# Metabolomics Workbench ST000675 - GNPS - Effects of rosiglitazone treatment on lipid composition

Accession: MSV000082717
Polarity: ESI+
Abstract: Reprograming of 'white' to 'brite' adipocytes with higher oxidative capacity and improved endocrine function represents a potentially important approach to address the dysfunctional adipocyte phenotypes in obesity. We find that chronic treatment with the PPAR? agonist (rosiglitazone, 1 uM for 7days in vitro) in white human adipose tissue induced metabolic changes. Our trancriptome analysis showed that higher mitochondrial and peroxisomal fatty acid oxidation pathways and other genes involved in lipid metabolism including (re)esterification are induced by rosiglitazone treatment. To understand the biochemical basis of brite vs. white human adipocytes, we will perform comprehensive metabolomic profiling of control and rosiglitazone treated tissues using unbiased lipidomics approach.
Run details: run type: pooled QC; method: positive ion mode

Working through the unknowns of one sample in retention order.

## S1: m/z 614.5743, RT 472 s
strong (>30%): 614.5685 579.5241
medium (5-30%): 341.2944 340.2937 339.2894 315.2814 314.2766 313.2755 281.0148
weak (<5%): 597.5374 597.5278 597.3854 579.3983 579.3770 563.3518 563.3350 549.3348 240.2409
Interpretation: Ion formula C37H76NO5+; adduct and structure open. This scan alone may not settle the call.

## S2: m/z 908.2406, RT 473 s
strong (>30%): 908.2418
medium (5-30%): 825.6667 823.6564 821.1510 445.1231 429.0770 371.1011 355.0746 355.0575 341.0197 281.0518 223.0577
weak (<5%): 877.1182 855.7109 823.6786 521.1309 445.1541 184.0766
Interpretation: Reads as siloxane background ion. This scan alone may not settle the call.

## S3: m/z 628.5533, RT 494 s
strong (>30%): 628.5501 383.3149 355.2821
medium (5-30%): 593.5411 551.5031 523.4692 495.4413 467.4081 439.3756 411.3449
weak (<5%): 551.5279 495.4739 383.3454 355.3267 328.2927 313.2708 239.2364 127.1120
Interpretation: Ion formula C37H74NO6+; adduct and structure open.
Annotated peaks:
  628.5501 = precursor
  551.5031 = C35H67O4+ (C2H7NO2 lost)
  495.4413 = C31H59O4+ (C6H15NO2 lost)
  467.4081 = C29H55O4+ (C8H19NO2 lost)
  411.3449 = C25H47O4+
  383.3149 = C23H43O4+
  239.2364 = C16H31O+

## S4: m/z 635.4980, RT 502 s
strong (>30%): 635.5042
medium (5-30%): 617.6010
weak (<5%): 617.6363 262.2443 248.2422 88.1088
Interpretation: Ion formula probably C37H72KO5+. Another ion of the same compound would help confirm this.

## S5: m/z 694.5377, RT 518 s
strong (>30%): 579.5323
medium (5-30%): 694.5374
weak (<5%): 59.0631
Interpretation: Ion formula probably C39H77KNO6+. Another ion of the same compound would help confirm this.
Annotated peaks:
  694.5374 = precursor
  579.5323 = C37H71O4+ (C2H6KNO2 lost)

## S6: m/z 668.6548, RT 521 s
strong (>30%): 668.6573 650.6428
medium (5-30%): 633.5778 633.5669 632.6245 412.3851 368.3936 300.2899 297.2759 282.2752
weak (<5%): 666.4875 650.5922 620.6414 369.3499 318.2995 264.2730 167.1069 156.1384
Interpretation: Tentative formulas, best first: C42H86NO4+ (39% of fragment height). If right, neutral C42H85NO4, [M+H]+. Assuming C42H86NO4+: main product ions: 650.6428 C42H84NO3+, 318.2995 C18H40NO3+, 300.2899 C18H38NO2+, 156.1384 C9H18NO+. Precursor loses H2O to 650.6428.

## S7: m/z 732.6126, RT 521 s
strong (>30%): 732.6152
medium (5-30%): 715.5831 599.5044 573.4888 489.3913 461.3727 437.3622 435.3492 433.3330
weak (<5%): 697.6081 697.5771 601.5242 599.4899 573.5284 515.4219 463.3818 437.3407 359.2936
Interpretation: Ion formula probably C45H82NO6+.
Annotated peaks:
  732.6152 = precursor
  697.5771 = C45H77O5+ (H2O + NH3 lost)
  599.5044 = C39H67O4+ (C6H15NO2 lost)
  599.4899 = C38H65NO4+•
  573.5284 = C38H69O3+ (C7H13NO3 lost)
  573.4888 = C37H65O4+ (C8H17NO2 lost)
  489.3913 = C31H53O4+
  463.3818 = C29H51O4+
  437.3622 = C27H49O4+
  435.3492 = C27H47O4+
  433.3330 = C27H45O4+
  359.2936 = C24H39O2+

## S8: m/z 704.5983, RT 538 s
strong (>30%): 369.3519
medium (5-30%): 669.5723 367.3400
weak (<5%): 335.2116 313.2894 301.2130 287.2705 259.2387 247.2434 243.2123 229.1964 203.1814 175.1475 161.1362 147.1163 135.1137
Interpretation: Probably CE 20:5;O, C47H74O3, as [M+NH4]+.
Annotated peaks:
  369.3519 = C27H45+
  147.1163 = C11H15+

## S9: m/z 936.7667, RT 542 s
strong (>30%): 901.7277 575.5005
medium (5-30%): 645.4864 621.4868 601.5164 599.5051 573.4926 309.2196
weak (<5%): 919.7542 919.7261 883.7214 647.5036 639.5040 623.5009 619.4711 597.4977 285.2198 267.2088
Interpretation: Ion formula probably C59H102NO7+.
Annotated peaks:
  901.7277 = C59H97O6+ (H2O + NH3 lost)
  883.7214 = C59H95O5+ (2 H2O + NH3 lost)
  621.4868 = C41H65O4+
  601.5164 = C39H69O4+
  599.5051 = C39H67O4+
  575.5005 = C37H67O4+

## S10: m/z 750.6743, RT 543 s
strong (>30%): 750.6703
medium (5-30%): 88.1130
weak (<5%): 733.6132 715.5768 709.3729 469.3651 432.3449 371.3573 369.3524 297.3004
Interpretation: Tentative formulas, best first: C43H93NO6P+ (62% of fragment height). Small ions: 88.1130 C5H14N+.

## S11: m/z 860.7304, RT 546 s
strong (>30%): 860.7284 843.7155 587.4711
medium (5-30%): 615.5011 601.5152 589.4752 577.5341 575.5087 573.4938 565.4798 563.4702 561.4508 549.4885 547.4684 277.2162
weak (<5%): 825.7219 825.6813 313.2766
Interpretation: Ion formula C53H98NO7+; adduct and structure open. Likely class: Glycerolipids.
Annotated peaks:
  860.7284 = precursor
  615.5011 = C39H67O5+
  587.4711 = C37H63O5+
  565.4798 = C35H65O5+
  563.4702 = C35H63O5+
  561.4508 = C35H61O5+
  549.4885 = C35H65O4+
  277.2162 = C18H29O2+

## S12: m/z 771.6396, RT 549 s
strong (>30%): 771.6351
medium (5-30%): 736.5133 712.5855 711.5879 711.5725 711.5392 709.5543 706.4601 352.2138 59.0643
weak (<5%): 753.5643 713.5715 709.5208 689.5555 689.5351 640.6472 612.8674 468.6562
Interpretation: Ion formula C51H83N2O3+; adduct and structure open. Another ion of the same compound would help confirm this.

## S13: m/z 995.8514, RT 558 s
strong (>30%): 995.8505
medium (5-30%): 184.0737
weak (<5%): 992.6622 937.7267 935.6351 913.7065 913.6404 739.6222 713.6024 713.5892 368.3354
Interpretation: Tentatively CCCCCCCCC=CCCCCCCCCCCCC(=O)NC(COP(=O)(O)OCC[N+](C)(C)C)C(C=CCCCCCCCCCCCCC)OC(=O)CCCCCCCCCCCCC or a related isomer (C59H116N2O7P, [M]+).
Annotated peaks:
  995.8505 = precursor
  713.5892 = C42H82O6P+
  184.0737 = C5H15NO4P+

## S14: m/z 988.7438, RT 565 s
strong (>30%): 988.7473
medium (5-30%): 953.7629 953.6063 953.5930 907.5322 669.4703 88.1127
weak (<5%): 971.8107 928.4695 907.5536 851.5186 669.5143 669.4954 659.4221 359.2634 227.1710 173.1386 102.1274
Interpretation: Small ions: 102.1274 C6H16N+, 88.1127 C5H14N+.

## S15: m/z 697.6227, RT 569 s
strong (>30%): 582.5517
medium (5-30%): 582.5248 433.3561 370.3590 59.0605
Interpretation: Tentative formulas, best first: C45H81N2O3+ (100% of fragment height). Small ions: 59.0605 C2H7N2+.

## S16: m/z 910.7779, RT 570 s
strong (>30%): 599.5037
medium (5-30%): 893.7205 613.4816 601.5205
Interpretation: C58H104NO6+; most likely C58H100O6 as [M+NH4]+. No structure assigned. Likely class: Glycerolipids.
Annotated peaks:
  613.4816 = C39H65O5+
  601.5205 = C39H69O4+
  599.5037 = C39H67O4+

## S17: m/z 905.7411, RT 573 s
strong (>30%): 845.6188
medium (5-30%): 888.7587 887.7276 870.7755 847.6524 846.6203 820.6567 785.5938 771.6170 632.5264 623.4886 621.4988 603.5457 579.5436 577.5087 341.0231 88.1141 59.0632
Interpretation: Ion formula probably C57H97N2O6+. Another ion of the same compound would help confirm this.

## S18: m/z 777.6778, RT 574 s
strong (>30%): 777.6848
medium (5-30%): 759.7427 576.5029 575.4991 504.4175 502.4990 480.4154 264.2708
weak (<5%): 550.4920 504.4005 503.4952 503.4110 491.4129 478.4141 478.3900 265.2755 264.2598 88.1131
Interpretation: Ion formula probably C48H90NO6+. What was isolated is the M+1 isotope of that ion.

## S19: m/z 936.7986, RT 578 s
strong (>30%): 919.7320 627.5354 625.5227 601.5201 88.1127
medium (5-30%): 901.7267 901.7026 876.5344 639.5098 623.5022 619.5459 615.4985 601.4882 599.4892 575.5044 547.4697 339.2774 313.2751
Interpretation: Ion formula probably C60H106NO6+.
Annotated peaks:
  627.5354 = C41H71O4+
  625.5227 = C41H69O4+
  623.5022 = C41H67O4+
  619.5459 = C43H71O2+
  615.4985 = C39H67O5+
  601.5201 = C39H69O4+
  575.5044 = C37H67O4+
  547.4697 = C35H63O4+
  313.2751 = C19H37O3+

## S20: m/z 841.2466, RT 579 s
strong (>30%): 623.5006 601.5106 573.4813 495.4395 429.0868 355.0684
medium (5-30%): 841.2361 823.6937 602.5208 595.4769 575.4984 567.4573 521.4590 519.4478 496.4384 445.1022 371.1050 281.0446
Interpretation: Reads as siloxane background ion. This scan alone may not settle the call.

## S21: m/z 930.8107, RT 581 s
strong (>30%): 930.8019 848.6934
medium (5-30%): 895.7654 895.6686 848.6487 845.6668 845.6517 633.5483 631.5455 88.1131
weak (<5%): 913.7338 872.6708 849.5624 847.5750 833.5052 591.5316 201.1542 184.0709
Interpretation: Small ions: 88.1131 C5H14N+.

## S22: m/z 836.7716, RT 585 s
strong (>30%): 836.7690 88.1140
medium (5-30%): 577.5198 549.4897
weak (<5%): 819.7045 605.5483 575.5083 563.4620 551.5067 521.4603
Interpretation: Ion formula C52H102NO6+; adduct and structure open.
Annotated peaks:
  836.7690 = precursor
  605.5483 = C39H73O4+
  577.5198 = C37H69O4+
  549.4897 = C35H65O4+

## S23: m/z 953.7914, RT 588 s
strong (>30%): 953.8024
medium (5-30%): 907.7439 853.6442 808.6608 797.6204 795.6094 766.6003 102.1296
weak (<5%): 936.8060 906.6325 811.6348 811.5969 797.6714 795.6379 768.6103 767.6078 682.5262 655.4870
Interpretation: Ion formula probably C59H105N2O7+. Another ion of the same compound would help confirm this.
Annotated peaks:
  953.8024 = precursor
  907.7439 = C58H99O7+ (CH6N2 lost)
  811.6348 = C50H85NO7+•
  808.6608 = C52H88O6+•
  797.6714 = C51H89O6+ (C8H16N2O lost)
  797.6204 = C49H83NO7+•
  795.6379 = C50H85NO6+•
  795.6094 = C50H83O7+ (C9H22N2 lost)
  768.6103 = C48H82NO6+ (C11H23NO lost)
  767.6078 = C48H81NO6+•
  766.6003 = C48H80NO6+ (C11H25NO lost)
  682.5262 = C42H70N2O5+•

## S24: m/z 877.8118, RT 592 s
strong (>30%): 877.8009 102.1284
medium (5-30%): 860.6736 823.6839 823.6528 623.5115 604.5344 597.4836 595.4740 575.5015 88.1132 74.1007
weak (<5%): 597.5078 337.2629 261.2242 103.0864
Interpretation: Small ions: 103.0864 C4H11N2O+, 102.1284 C6H16N+, 88.1132 C5H14N+.

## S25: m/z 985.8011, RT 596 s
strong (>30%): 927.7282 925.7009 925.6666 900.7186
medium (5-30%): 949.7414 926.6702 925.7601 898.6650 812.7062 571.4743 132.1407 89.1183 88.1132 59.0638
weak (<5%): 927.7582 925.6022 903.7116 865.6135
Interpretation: Ion formula probably C63H105N2O6+. Another ion of the same compound would help confirm this.
